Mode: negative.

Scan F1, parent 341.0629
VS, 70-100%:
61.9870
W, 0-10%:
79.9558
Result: Likely inorganic or metal-containing ion. (p = 0.80). Elutes at 3.0 min. Energy setting: 60.

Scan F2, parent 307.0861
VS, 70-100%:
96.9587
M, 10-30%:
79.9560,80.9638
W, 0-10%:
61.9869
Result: Composition C12H19O7S-; not identified further. A better scan would help confirm this. Elutes at 3.0 min. Energy setting: 60.

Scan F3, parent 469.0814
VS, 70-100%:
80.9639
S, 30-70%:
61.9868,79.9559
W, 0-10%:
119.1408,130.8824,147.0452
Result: Likely inorganic or metal-containing ion. (p = 0.80). Elutes at 3.0 min. Energy setting: 60.

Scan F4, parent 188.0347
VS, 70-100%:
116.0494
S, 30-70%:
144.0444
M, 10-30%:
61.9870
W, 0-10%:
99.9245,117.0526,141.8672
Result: Ion formula probably C10H6NO3-. This ion alone may not settle the call. Elutes at 3.0 min. Energy setting: 60.

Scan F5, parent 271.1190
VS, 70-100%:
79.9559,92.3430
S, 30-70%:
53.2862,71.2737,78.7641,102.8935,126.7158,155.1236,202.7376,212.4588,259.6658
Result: Ion formula probably C13H19O6-. Much of the strong signal is not assigned to this ion. Elutes at 3.0 min. Energy setting: 60.

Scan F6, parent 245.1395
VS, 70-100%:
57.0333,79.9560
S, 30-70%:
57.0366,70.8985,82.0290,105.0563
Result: Ion formula probably C12H21O5-. Much of the strong signal is not assigned to this ion. Elutes at 3.1 min. Energy setting: 60.

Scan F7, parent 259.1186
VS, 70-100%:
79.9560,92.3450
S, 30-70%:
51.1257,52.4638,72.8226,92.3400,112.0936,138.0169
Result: Ion formula probably C12H19O6-. A better scan would help confirm this. Much of the strong signal is not assigned to this ion. Elutes at 3.1 min. Energy setting: 60.

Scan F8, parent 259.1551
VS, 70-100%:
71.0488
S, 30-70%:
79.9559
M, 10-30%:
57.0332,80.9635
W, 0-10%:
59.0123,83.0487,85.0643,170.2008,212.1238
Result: Composition C13H23O5-; not identified further. Elutes at 3.1 min. Energy setting: 60.

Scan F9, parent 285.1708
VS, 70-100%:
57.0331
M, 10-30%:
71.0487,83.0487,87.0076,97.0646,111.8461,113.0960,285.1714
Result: Ion formula probably C15H25O5-. Elutes at 3.1 min. Energy setting: 60.

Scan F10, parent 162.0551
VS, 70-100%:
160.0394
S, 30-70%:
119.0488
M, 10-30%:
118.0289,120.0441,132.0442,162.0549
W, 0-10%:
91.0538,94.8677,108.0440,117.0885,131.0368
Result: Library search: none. No formula scored well. Precursor loses CH2O to 132.0442, C2H2O to 120.0441, HNCO to 119.0488. Elutes at 3.2 min. Energy setting: 60.

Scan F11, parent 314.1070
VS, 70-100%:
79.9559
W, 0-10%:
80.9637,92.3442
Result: Ion formula probably C14H20NO5S-. A better scan would help confirm this. Elutes at 3.2 min. Energy setting: 60.

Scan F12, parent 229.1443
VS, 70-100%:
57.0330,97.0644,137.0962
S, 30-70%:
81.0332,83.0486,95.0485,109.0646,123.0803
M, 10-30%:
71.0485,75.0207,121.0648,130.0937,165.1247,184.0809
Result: Ion formula probably C12H21O4-. A better scan would help confirm this. Elutes at 3.2 min. Energy setting: 60.

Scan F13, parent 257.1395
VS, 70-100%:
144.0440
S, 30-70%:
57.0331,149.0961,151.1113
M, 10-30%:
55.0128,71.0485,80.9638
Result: Ion formula probably C13H21O5-. Elutes at 3.3 min. Energy setting: 60.

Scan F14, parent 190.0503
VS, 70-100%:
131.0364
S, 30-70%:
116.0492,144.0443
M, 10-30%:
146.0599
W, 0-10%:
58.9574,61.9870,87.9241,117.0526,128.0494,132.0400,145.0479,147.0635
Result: Composition C10H8NO3-; not identified further. Elutes at 3.3 min. Energy setting: 60.

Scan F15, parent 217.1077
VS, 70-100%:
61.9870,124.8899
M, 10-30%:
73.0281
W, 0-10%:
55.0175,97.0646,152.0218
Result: Likely inorganic or metal-containing ion. (p = 0.80). Elutes at 3.3 min. Energy setting: 60.

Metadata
Mass spectrometer: Thermo Q Exactive Orbitrap
Sample: run type: pooled QC; chromatography: Reversed phase; ACQUITY UPLC HSS T3 (100 x 2.1mm, 1.8um); duration: 2 weeks; material: Feces
Project: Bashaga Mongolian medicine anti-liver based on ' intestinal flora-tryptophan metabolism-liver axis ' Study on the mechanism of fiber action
